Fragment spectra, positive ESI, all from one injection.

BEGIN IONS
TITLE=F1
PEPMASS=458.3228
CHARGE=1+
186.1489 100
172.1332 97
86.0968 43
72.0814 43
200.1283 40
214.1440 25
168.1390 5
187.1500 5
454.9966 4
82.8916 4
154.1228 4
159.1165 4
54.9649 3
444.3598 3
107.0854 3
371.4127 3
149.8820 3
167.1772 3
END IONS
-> Small ions: 168.1390 C10H18NO+, 86.0968 C5H12N+, 72.0814 C4H10N+. No confident formula. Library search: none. Observed at 286 s.

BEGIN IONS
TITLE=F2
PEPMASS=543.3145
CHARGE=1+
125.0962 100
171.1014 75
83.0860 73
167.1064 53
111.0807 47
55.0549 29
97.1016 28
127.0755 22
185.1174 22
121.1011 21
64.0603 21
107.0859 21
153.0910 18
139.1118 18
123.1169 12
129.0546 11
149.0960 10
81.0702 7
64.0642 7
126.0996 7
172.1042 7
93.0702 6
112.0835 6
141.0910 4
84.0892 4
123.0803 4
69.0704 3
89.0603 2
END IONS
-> Small ions: 139.1118 C9H15O+, 129.0546 C6H9O3+, 127.0755 C7H11O2+, 125.0962 C8H13O+, 123.1169 C9H15+, 111.0807 C7H11O+, 107.0859 C8H11+, 97.1016 C7H13+, 93.0702 C7H9+, 83.0860 C6H11+, 81.0702 C6H9+, 55.0549 C4H7+. No confident formula. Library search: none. Observed at 299 s.

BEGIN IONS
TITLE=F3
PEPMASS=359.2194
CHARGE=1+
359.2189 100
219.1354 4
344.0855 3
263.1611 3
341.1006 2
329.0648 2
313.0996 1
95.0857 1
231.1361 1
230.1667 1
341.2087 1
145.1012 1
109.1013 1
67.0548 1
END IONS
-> Small ions: 145.1012 C11H13+, 109.1013 C8H13+, 95.0857 C7H11+, 67.0548 C5H7+. No confident formula. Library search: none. Observed at 294 s.

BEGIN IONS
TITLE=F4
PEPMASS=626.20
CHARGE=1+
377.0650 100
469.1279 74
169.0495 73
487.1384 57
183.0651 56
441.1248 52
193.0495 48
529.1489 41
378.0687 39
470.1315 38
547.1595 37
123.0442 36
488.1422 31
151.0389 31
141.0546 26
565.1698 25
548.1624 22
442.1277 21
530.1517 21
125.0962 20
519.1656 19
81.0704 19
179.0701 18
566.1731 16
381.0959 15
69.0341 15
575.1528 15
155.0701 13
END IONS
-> Small ions: 125.0962 C8H13O+, 123.0442 C7H7O2+, 81.0704 C6H9+, 69.0341 C4H5O+. No confident formula. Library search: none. Observed at 297 s.

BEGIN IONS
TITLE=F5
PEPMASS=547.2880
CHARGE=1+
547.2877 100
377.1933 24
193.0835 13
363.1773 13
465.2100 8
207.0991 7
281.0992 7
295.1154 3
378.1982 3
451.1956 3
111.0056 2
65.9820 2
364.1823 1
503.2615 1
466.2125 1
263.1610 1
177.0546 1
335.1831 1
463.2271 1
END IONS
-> No confident formula. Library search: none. Observed at 299 s.

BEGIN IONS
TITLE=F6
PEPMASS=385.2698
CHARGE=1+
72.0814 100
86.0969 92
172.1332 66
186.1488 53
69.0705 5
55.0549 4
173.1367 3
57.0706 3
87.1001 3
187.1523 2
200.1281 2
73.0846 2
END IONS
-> Small ions: 86.0969 C5H12N+, 72.0814 C4H10N+. No confident formula. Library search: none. Observed at 286 s.

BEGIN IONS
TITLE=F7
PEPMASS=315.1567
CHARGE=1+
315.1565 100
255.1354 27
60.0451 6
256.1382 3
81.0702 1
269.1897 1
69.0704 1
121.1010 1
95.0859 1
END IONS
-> Small ions: 60.0451 C2H6NO+. No confident formula. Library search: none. Observed at 295 s.

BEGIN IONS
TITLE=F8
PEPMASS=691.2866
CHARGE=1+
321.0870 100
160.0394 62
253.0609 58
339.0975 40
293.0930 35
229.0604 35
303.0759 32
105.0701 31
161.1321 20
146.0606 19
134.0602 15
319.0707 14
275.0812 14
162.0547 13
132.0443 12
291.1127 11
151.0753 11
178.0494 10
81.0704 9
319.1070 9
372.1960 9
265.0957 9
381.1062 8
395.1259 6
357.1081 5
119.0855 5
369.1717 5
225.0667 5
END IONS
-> Small ions: 105.0701 C8H9+, 81.0704 C6H9+. No confident formula. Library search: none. Observed at 292 s.

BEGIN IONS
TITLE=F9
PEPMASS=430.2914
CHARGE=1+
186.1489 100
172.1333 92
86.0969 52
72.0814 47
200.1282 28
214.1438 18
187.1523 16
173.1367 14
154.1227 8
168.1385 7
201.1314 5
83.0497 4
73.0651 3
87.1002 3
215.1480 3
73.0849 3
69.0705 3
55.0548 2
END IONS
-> Small ions: 168.1385 C10H18NO+, 154.1227 C9H16NO+, 86.0969 C5H12N+, 72.0814 C4H10N+. No confident formula. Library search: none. Observed at 286 s.

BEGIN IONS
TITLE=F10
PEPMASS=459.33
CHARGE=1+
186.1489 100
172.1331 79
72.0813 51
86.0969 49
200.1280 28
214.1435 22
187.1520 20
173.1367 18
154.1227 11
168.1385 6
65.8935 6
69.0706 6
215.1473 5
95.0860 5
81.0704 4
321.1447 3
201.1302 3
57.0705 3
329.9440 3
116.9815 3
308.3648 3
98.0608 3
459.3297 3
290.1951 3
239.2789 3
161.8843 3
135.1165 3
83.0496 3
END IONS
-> Small ions: 168.1385 C10H18NO+, 154.1227 C9H16NO+, 86.0969 C5H12N+, 72.0813 C4H10N+, 69.0706 C5H9+. No confident formula. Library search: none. Observed at 287 s.

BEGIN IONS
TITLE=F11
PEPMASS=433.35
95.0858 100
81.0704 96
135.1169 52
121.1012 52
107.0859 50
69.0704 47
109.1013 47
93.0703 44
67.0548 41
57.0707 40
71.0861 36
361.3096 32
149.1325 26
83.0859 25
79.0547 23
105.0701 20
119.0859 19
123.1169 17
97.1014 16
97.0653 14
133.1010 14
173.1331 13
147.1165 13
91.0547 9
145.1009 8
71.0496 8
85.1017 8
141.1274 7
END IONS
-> Small ions: 173.1331 C13H17+, 149.1325 C11H17+, 145.1009 C11H13+, 141.1274 C9H17O+, 133.1010 C10H13+, 123.1169 C9H15+, 119.0859 C9H11+, 109.1013 C8H13+, 107.0859 C8H11+, 105.0701 C8H9+, 97.1014 C7H13+, 97.0653 C6H9O+, 95.0858 C7H11+, 93.0703 C7H9+, 91.0547 C7H7+, 85.1017 C6H13+, 83.0859 C6H11+, 81.0704 C6H9+, 79.0547 C6H7+, 71.0861 C5H11+, 71.0496 C4H7O+, 69.0704 C5H9+, 67.0548 C5H7+, 57.0707 C4H9+. No confident formula. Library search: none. Observed at 288 s.

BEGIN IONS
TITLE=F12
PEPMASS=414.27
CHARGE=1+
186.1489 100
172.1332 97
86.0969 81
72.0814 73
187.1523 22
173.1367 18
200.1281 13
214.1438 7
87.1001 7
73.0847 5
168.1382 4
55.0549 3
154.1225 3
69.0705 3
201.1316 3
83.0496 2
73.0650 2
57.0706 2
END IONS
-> Tentative composition C21H37N2O6+. What was isolated is the M+1 isotope of that ion. (p = 0.67). Observed at 286 s.

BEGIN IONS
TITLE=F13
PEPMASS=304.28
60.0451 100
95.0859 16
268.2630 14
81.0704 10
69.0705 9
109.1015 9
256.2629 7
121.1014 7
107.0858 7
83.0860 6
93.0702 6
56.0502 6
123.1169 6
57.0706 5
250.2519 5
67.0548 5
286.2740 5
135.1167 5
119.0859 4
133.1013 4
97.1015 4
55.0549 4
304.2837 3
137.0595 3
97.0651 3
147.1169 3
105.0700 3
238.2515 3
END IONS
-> Small ions: 95.0859 C7H11+, 93.0702 C7H9+, 83.0860 C6H11+, 81.0704 C6H9+, 69.0705 C5H9+, 60.0451 C2H6NO+, 57.0706 C4H9+, 56.0502 C3H6N+. No confident formula. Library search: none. Observed at 285 s.

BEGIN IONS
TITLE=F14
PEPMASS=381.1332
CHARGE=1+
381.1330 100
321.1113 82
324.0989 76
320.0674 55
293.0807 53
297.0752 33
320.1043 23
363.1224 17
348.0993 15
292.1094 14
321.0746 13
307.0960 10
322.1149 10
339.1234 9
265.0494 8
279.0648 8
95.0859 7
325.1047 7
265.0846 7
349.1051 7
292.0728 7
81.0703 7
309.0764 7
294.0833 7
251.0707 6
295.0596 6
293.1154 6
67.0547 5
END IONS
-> Small ions: 95.0859 C7H11+, 81.0703 C6H9+, 67.0547 C5H7+. No confident formula. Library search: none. Observed at 288 s.

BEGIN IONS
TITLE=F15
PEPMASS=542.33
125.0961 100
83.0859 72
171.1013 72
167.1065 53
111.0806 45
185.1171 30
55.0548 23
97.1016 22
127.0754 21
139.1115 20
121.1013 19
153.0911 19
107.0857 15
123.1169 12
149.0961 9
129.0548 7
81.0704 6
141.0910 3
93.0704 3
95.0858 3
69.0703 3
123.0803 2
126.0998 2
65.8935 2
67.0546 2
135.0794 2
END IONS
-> Small ions: 149.0961 C10H13O+, 129.0548 C6H9O3+, 127.0754 C7H11O2+, 125.0961 C8H13O+, 123.1169 C9H15+, 111.0806 C7H11O+, 107.0857 C8H11+, 97.1016 C7H13+, 83.0859 C6H11+, 81.0704 C6H9+, 55.0548 C4H7+. No confident formula. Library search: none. Observed at 300 s.

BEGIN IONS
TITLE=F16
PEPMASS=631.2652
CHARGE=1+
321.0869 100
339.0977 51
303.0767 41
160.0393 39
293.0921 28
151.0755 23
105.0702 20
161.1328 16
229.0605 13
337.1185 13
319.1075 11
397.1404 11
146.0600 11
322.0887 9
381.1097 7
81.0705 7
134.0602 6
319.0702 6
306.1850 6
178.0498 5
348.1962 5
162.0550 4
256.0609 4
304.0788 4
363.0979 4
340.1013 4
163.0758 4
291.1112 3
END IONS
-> Small ions: 161.1328 C12H17+, 105.0702 C8H9+, 81.0705 C6H9+. No confident formula. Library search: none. Observed at 287 s.

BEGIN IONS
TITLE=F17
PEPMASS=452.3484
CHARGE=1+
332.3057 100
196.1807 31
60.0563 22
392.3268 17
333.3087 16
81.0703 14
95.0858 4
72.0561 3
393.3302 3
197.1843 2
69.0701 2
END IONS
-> Small ions: 81.0703 C6H9+. No confident formula. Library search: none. Observed at 285 s.

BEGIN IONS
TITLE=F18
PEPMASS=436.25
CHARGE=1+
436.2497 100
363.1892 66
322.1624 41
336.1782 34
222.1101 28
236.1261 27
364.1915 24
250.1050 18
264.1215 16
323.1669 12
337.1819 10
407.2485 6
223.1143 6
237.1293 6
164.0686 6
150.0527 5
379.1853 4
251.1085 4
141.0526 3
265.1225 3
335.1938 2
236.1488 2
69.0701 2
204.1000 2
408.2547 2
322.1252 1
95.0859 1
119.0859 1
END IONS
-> Ion C21H36N2NaO6+, likely [M+Na]+ of C21H36N2O6; structure open. What was isolated is the M+1 isotope of that ion. (p = 0.70). Observed at 286 s.

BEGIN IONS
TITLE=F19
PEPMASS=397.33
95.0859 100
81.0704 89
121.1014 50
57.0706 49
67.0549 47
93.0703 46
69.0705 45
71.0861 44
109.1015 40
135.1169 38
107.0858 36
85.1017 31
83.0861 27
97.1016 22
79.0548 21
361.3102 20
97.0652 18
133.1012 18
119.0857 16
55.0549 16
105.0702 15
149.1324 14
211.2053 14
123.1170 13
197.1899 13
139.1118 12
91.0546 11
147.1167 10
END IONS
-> Small ions: 149.1324 C11H17+, 147.1167 C11H15+, 139.1118 C9H15O+, 133.1012 C10H13+, 123.1170 C9H15+, 119.0857 C9H11+, 109.1015 C8H13+, 107.0858 C8H11+, 105.0702 C8H9+, 97.1016 C7H13+, 97.0652 C6H9O+, 95.0859 C7H11+, 93.0703 C7H9+, 91.0546 C7H7+, 85.1017 C6H13+, 83.0861 C6H11+, 81.0704 C6H9+, 79.0548 C6H7+, 71.0861 C5H11+, 69.0705 C5H9+, 67.0549 C5H7+, 57.0706 C4H9+, 55.0549 C4H7+. No confident formula. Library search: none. Observed at 295 s.

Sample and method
Species: Euphorbiaceae
MS platform: Q-Exactive Plus
Preparation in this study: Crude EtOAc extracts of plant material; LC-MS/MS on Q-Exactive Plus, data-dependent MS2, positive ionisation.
Method: Q-Exactive Plus, ddMS2, positive mode
Extract: ethyl acetate
Setting: New Caledonia
Material: plant crude extract
Dataset: New Caledonian Euphorbiaceae part2
